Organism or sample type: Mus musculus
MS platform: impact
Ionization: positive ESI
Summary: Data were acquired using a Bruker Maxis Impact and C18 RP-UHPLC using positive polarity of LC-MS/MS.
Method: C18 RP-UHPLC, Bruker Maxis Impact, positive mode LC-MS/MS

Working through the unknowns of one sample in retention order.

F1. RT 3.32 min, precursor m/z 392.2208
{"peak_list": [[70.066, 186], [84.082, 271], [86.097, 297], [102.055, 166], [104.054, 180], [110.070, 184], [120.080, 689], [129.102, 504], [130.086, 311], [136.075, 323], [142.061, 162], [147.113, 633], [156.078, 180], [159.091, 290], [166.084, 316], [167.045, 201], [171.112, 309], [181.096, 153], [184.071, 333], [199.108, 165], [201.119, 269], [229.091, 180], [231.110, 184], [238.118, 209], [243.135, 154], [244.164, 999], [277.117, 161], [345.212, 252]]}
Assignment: Fragments with one fitting formula: 159.091 C10H11N2+, 130.086 C6H12NO2+, 129.102 C6H13N2O+, 120.080 C8H10N+, 110.070 C5H8N3+, 102.055 C4H8NO2+, 86.097 C5H12N+, 70.066 C4H8N+. Often a marker: 159.091 (tryptophan immonium), 120.080 (phenylalanine immonium), 110.070 (histidine immonium); isomers are possible. No confident formula. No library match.

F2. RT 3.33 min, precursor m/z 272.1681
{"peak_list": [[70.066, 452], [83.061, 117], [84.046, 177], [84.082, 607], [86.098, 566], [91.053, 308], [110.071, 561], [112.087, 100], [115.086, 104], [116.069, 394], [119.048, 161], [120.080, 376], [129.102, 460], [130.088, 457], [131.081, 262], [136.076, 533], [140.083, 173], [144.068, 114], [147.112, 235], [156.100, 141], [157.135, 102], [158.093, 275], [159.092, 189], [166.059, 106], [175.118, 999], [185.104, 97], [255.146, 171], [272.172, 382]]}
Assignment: Fragments with one fitting formula: 147.112 C6H15N2O2+, 131.081 C5H11N2O2+, 129.102 C6H13N2O+, 115.086 C5H11N2O+. No confident formula. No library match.

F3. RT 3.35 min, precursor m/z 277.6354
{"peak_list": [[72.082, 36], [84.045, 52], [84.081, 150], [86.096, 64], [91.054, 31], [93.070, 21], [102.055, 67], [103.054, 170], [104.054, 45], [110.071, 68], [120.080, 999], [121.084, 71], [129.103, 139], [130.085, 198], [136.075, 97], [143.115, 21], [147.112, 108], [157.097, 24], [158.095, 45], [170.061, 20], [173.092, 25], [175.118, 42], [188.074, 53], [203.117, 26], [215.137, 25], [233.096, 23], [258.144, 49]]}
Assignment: No confident formula. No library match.

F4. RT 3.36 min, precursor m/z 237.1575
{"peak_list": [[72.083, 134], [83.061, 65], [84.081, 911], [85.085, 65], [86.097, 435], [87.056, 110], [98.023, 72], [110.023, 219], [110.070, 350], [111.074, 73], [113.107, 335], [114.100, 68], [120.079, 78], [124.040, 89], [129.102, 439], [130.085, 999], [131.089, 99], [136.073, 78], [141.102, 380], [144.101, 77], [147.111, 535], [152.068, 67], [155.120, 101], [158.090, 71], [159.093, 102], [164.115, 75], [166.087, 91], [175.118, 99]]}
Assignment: Fragments with one fitting formula: 129.102 C6H13N2O+, 113.107 C6H13N2+, 87.056 C3H7N2O+, 84.081 C5H10N+. Often a marker: 84.081 (lysine or pipecolate immonium); isomers are possible. No confident formula. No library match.

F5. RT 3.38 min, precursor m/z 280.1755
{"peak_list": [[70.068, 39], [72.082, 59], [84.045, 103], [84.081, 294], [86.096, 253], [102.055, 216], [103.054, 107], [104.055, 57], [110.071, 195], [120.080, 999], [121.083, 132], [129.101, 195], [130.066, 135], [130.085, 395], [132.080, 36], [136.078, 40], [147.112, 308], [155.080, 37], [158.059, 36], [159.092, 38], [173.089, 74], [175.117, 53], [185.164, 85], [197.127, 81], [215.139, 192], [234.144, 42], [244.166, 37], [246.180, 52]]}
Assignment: Fragments with one fitting formula: 147.112 C6H15N2O2+, 110.071 C5H8N3+, 102.055 C4H8NO2+, 86.096 C5H12N+, 84.081 C5H10N+. Often a marker: 110.071 (histidine immonium), 86.096 (leucine or isoleucine immonium), 84.081 (lysine or pipecolate immonium); isomers are possible. No confident formula. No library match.

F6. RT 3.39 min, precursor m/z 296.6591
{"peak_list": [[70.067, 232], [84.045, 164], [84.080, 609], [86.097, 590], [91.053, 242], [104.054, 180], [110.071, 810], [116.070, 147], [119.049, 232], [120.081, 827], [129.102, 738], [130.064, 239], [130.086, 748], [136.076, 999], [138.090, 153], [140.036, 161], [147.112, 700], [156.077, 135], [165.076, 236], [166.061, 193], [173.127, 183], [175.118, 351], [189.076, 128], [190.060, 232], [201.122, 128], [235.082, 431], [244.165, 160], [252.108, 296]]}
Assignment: Fragments with one fitting formula: 91.053 C7H7+, 84.080 C5H10N+. Often a marker: 91.053 (benzyl or tropylium), 84.080 (lysine or pipecolate immonium); isomers are possible. No confident formula. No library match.

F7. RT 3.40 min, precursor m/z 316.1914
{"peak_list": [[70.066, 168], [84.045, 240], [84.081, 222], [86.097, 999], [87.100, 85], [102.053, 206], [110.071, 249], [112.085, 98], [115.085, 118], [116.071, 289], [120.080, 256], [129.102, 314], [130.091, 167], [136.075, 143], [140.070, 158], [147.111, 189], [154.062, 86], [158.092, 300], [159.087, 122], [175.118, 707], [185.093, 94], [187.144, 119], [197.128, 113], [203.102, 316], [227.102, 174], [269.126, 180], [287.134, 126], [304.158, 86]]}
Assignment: Best ion formula, uncertain: C19H26NO3+. This spectrum alone may not be enough to confirm it. Some main peaks are unassigned, so the spectrum may be mixed.

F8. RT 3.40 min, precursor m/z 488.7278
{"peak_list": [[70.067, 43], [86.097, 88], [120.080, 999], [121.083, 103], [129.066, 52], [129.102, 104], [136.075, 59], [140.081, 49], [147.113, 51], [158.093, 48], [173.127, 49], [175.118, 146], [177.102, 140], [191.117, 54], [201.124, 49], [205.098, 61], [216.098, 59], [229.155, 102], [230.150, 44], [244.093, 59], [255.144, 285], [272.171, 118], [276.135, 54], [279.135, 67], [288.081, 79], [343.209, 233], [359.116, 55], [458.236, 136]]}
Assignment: Fragments with one fitting formula: 147.113 C6H15N2O2+, 129.102 C6H13N2O+, 129.066 C5H9N2O2+, 120.080 C8H10N+, 86.097 C5H12N+. Often a marker: 120.080 (phenylalanine immonium); isomers are possible. No confident formula. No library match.

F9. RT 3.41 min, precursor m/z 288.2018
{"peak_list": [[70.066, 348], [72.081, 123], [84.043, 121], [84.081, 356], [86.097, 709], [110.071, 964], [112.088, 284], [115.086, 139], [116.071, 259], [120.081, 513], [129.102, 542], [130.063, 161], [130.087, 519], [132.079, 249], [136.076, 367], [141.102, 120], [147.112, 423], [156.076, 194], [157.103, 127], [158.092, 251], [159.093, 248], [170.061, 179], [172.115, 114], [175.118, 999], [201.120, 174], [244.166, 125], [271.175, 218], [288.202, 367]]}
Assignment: Mass differences fit NH3 to 271.175. Fragments with one fitting formula: 156.076 C6H10N3O2+, 147.112 C6H15N2O2+, 141.102 C7H13N2O+, 129.102 C6H13N2O+, 115.086 C5H11N2O+, 110.071 C5H8N3+, 84.081 C5H10N+. Often a marker: 110.071 (histidine immonium), 84.081 (lysine or pipecolate immonium); isomers are possible. No confident formula. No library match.

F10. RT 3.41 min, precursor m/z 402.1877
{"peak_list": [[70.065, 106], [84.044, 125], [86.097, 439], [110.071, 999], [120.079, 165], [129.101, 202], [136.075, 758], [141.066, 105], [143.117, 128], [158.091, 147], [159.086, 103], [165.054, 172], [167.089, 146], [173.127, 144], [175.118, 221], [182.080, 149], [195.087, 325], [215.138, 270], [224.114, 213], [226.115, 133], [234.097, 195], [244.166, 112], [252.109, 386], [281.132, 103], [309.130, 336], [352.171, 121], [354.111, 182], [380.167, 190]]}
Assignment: Fragments with one fitting formula: 136.075 C8H10NO+, 110.071 C5H8N3+, 84.044 C4H6NO+, 70.065 C4H8N+. Often a marker: 136.075 (tyrosine immonium), 110.071 (histidine immonium); isomers are possible. No confident formula. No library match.

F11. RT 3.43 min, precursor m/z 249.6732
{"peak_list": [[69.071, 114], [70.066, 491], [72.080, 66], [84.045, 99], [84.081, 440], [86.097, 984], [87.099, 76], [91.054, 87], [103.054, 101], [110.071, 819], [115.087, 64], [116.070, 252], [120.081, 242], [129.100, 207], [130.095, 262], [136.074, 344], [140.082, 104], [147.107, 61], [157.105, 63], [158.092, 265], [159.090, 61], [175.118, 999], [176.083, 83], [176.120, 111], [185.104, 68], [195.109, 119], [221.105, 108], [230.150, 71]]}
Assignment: No confident formula. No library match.

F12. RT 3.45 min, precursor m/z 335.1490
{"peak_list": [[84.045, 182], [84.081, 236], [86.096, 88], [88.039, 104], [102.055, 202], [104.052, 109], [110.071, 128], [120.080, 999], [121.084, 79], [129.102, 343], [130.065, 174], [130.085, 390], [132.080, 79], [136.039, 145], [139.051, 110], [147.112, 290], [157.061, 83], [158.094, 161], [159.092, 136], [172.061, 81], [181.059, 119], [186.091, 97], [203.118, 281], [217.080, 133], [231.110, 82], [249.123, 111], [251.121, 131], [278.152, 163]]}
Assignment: Fragments with one fitting formula: 159.092 C10H11N2+, 147.112 C6H15N2O2+, 132.080 C9H10N+, 130.065 C9H8N+, 129.102 C6H13N2O+, 120.080 C8H10N+, 110.071 C5H8N3+, 102.055 C4H8NO2+, 88.039 C3H6NO2+, 86.096 C5H12N+. Often a marker: 130.065 (indole methylene), 120.080 (phenylalanine immonium); isomers are possible. No confident formula. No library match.

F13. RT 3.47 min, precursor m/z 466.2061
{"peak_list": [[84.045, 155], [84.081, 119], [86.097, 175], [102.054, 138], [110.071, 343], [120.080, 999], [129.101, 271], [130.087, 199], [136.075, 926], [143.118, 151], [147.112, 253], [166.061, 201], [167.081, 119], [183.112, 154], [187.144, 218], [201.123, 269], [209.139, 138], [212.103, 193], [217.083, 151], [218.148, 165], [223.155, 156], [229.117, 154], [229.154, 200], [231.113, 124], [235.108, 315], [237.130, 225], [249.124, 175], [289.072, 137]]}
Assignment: Fragments with one fitting formula: 167.081 C8H11N2O2+, 147.112 C6H15N2O2+, 143.118 C7H15N2O+, 136.075 C8H10NO+, 120.080 C8H10N+, 102.054 C4H8NO2+, 86.097 C5H12N+, 84.081 C5H10N+. Often a marker: 136.075 (tyrosine immonium), 120.080 (phenylalanine immonium), 86.097 (leucine or isoleucine immonium); isomers are possible. No confident formula. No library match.

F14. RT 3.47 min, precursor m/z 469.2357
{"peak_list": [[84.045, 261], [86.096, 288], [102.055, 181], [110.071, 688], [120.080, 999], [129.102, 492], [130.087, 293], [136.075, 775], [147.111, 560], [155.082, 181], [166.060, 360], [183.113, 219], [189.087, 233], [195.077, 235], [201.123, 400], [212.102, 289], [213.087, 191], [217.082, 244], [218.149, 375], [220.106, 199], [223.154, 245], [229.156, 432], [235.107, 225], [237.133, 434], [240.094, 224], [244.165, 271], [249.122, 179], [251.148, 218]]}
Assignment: Fragments with one fitting formula: 129.102 C6H13N2O+, 120.080 C8H10N+, 102.055 C4H8NO2+, 86.096 C5H12N+. Often a marker: 120.080 (phenylalanine immonium), 86.096 (leucine or isoleucine immonium); isomers are possible. No confident formula. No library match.

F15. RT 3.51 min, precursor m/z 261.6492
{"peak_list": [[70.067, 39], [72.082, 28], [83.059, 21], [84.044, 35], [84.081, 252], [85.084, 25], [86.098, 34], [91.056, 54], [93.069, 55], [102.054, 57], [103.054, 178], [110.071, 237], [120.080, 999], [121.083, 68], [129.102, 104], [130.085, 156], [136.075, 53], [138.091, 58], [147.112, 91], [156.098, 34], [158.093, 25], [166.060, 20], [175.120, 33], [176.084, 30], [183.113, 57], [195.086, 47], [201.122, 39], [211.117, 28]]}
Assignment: No confident formula. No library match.

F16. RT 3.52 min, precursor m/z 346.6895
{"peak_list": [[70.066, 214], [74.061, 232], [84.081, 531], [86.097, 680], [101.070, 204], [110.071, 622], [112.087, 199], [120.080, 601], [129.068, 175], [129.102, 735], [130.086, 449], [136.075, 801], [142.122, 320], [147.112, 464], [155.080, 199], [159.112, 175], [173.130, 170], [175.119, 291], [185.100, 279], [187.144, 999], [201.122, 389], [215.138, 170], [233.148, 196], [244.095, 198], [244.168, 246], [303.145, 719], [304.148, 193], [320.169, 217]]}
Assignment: Fragments with one fitting formula: 142.122 C8H16NO+, 136.075 C8H10NO+, 130.086 C6H12NO2+, 120.080 C8H10N+, 112.087 C5H10N3+, 110.071 C5H8N3+, 84.081 C5H10N+. Often a marker: 136.075 (tyrosine immonium), 120.080 (phenylalanine immonium), 110.071 (histidine immonium); isomers are possible. No confident formula. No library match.

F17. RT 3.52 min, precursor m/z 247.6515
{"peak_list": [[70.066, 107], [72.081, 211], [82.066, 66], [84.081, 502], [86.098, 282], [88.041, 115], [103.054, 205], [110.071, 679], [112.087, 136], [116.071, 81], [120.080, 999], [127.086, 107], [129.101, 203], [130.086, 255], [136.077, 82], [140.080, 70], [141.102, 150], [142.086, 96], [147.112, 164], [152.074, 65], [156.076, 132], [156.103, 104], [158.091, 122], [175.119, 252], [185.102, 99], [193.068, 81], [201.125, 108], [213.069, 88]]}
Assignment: No confident formula. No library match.

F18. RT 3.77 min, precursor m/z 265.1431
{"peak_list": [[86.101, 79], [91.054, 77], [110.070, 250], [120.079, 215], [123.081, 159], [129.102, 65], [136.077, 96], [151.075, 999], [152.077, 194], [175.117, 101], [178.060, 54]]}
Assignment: Fragments with one fitting formula: 129.102 C6H13N2O+, 110.070 C5H8N3+, 91.054 C7H7+. Often a marker: 110.070 (histidine immonium); isomers are possible. Ranked ion formulas (unconfirmed): C15H21O4+ (29% of fragment height). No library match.

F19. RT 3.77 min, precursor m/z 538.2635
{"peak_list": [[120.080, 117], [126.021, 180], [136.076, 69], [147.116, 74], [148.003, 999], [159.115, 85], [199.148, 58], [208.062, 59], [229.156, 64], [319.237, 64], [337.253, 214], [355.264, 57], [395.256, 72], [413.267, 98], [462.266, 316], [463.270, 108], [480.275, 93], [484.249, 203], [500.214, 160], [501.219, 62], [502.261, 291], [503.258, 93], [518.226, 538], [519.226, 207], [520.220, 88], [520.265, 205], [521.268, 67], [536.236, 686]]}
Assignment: Best ion formula, uncertain: C28H36N5O6+. A better scan would help confirm this.
